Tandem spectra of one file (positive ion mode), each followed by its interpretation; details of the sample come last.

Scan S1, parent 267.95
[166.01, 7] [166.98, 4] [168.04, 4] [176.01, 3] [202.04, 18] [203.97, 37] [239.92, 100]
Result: Likely inorganic or metal-containing ion. (p = 0.80). RT 55.8 min. CE 35.

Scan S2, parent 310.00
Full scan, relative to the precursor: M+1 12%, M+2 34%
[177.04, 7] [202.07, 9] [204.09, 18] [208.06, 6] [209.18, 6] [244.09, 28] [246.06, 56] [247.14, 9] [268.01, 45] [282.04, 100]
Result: Likely inorganic or metal-containing ion. This scan alone may not settle the call. (p = 0.78). RT 55.7 min. CE 35.

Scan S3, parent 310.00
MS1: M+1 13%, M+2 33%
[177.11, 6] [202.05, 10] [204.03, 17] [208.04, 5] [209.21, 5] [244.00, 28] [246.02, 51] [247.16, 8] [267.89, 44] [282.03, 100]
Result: Likely inorganic or metal-containing ion. This scan alone may not settle the call. (p = 0.78). RT 55.7 min. CE 35.

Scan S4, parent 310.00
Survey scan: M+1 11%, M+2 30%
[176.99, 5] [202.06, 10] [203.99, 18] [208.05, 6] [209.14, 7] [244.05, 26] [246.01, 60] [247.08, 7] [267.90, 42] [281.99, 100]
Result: Likely inorganic or metal-containing ion. This scan alone may not settle the call. (p = 0.78). RT 55.8 min. CE 35.

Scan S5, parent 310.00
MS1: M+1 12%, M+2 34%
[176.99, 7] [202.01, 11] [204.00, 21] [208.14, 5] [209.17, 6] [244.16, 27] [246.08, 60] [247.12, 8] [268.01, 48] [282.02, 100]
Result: Likely inorganic or metal-containing ion. This scan alone may not settle the call. (p = 0.78). RT 55.7 min. CE 35.

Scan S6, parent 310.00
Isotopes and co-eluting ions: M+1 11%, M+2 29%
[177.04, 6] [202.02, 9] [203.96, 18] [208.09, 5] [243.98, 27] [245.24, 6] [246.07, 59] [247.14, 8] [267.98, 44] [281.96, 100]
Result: Likely inorganic or metal-containing ion. This scan alone may not settle the call. (p = 0.78). RT 55.8 min. CE 35.

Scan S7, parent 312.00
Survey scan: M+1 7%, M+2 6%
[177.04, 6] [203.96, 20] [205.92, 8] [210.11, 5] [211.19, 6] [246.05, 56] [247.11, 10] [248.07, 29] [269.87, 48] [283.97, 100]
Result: Likely inorganic or metal-containing ion. This scan alone may not settle the call. (p = 0.78). RT 56.0 min. CE 35.

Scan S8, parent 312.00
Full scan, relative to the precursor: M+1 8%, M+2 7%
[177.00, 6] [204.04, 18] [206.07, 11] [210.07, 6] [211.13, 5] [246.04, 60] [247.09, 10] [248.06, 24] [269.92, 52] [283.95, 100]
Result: Likely inorganic or metal-containing ion. This scan alone may not settle the call. (p = 0.78). RT 55.9 min. CE 35.

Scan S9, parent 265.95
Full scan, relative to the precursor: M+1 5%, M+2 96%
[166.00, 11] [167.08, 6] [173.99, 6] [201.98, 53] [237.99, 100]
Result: Likely inorganic or metal-containing ion. This scan alone may not settle the call. (p = 0.78). RT 55.7 min. CE 35.

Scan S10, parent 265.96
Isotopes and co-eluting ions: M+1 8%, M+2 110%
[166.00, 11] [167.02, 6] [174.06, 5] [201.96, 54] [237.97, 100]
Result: Likely inorganic or metal-containing ion. This scan alone may not settle the call. (p = 0.78). RT 55.8 min. CE 35.

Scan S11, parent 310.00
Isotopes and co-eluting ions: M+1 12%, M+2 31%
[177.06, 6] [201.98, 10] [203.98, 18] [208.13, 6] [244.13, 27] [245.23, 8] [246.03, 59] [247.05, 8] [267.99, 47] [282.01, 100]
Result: Likely inorganic or metal-containing ion. This scan alone may not settle the call. (p = 0.78). RT 55.8 min. CE 35.

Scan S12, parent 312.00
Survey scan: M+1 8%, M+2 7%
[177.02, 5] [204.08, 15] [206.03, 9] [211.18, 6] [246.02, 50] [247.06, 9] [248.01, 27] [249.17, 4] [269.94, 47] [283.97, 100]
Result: Likely inorganic or metal-containing ion. This scan alone may not settle the call. (p = 0.78). RT 55.8 min. CE 35.

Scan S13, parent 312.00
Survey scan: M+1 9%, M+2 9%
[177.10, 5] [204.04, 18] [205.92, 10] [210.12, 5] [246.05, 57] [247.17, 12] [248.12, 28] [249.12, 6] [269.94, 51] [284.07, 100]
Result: Likely inorganic or metal-containing ion. This scan alone may not settle the call. (p = 0.78). RT 55.7 min. CE 35.

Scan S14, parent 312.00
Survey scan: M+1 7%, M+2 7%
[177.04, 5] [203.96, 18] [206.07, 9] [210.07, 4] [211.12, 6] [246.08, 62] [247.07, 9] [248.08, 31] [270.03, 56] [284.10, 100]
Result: Likely inorganic or metal-containing ion. This scan alone may not settle the call. (p = 0.78). RT 55.9 min. CE 35.

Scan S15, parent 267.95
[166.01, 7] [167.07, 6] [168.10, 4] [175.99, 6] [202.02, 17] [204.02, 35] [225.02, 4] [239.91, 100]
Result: Likely inorganic or metal-containing ion. This scan alone may not settle the call. (p = 0.78). RT 55.9 min. CE 35.

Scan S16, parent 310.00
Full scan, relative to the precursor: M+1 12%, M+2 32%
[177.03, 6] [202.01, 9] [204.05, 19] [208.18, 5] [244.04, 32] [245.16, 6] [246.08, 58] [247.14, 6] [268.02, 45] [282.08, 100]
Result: Likely inorganic or metal-containing ion. This scan alone may not settle the call. (p = 0.78). RT 55.8 min. CE 35.

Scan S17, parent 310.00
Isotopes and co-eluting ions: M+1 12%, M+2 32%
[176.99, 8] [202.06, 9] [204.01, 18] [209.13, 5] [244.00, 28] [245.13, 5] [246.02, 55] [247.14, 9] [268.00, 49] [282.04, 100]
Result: Likely inorganic or metal-containing ion. This scan alone may not settle the call. (p = 0.78). RT 55.9 min. CE 35.

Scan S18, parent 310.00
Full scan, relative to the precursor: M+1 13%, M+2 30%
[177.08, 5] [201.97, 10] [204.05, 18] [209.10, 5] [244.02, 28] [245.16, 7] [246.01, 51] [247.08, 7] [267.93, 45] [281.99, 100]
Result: Likely inorganic or metal-containing ion. This scan alone may not settle the call. (p = 0.78). RT 55.9 min. CE 35.

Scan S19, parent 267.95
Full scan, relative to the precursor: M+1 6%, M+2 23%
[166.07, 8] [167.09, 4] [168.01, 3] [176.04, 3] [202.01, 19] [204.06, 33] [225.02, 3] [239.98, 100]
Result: Likely inorganic or metal-containing ion. This scan alone may not settle the call. (p = 0.78). RT 55.9 min. CE 35.

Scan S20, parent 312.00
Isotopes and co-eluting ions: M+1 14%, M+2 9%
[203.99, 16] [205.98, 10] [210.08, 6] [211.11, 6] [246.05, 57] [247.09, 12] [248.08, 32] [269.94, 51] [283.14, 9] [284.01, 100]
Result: Likely inorganic or metal-containing ion. This scan alone may not settle the call. (p = 0.78). RT 55.9 min. CE 35.

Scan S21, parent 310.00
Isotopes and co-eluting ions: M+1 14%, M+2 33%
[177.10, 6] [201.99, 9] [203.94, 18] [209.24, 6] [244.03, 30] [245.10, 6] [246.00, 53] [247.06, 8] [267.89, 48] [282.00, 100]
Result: Likely inorganic or metal-containing ion. This scan alone may not settle the call. (p = 0.78). RT 56.0 min. CE 35.

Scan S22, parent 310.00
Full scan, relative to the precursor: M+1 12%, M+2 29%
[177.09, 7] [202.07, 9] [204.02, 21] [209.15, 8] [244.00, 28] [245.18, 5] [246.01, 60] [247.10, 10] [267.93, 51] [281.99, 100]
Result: Likely inorganic or metal-containing ion. This scan alone may not settle the call. (p = 0.78). RT 55.9 min. CE 35.

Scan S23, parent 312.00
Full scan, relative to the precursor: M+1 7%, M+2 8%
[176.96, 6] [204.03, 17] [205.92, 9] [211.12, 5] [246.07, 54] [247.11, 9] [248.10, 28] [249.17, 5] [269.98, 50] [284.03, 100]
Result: Likely inorganic or metal-containing ion. This scan alone may not settle the call. (p = 0.78). RT 55.7 min. CE 35.

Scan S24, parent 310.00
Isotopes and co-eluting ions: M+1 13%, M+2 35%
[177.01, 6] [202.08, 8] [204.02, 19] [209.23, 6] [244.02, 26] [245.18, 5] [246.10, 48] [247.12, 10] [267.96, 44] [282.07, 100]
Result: Likely inorganic or metal-containing ion. This scan alone may not settle the call. (p = 0.78). RT 56.0 min. CE 35.

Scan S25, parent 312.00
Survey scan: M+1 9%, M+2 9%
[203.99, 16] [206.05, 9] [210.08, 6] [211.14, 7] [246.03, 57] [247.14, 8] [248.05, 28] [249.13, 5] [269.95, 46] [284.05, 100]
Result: Likely metal adduct ion. This scan alone may not settle the call. (p = 0.69). RT 55.8 min. CE 35.

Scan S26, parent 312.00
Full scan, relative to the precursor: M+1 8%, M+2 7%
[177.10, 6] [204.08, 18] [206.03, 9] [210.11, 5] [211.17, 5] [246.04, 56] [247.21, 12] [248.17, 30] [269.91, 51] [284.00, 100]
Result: Likely inorganic or metal-containing ion. This scan alone may not settle the call. (p = 0.78). RT 55.8 min. CE 35.

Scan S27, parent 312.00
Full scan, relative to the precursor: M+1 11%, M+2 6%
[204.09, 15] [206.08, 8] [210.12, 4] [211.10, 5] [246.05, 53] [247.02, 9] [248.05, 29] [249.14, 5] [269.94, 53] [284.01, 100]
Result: Likely inorganic or metal-containing ion. This scan alone may not settle the call. (p = 0.78). RT 56.0 min. CE 35.

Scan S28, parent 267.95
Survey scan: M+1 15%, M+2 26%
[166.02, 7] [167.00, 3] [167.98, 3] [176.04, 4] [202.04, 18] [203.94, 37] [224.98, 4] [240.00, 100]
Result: Likely inorganic or metal-containing ion. This scan alone may not settle the call. (p = 0.78). RT 55.9 min. CE 35.

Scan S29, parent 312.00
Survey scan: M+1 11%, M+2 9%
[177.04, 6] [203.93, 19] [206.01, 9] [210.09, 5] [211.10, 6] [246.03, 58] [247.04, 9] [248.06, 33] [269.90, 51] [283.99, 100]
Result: Likely inorganic or metal-containing ion. This scan alone may not settle the call. (p = 0.78). RT 55.9 min. CE 35.

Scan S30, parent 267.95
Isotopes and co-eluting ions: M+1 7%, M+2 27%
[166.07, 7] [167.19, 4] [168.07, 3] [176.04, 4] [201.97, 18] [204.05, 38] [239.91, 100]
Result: Likely inorganic or metal-containing ion. (p = 0.80). RT 56.0 min. CE 35.

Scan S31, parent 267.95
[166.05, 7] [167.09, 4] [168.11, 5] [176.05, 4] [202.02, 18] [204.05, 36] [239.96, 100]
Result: Likely inorganic or metal-containing ion. This scan alone may not settle the call. (p = 0.78). RT 55.7 min. CE 35.

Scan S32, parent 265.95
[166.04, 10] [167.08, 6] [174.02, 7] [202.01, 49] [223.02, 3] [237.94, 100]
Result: Likely inorganic or metal-containing ion. This scan alone may not settle the call. (p = 0.78). RT 55.7 min. CE 35.

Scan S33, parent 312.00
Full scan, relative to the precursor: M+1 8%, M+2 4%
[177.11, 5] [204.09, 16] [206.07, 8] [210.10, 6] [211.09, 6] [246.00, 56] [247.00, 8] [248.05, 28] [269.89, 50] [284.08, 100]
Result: Likely inorganic or metal-containing ion. This scan alone may not settle the call. (p = 0.78). RT 55.8 min. CE 35.

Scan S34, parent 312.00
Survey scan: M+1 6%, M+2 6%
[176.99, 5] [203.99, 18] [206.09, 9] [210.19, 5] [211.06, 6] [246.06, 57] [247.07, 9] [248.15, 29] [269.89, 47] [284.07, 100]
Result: Likely inorganic or metal-containing ion. This scan alone may not settle the call. (p = 0.78). RT 55.7 min. CE 35.

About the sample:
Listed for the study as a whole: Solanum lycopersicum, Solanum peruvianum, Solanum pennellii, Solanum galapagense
Instrument: LTQ-FT (Thermo Fisher Scientific)
Sample metadata: cultivar: Micro-Tom; tissue: fruit; organism: Solanum lycopersicum
Project: Comparison of fruit metabolites among tomato varieties 2
Repository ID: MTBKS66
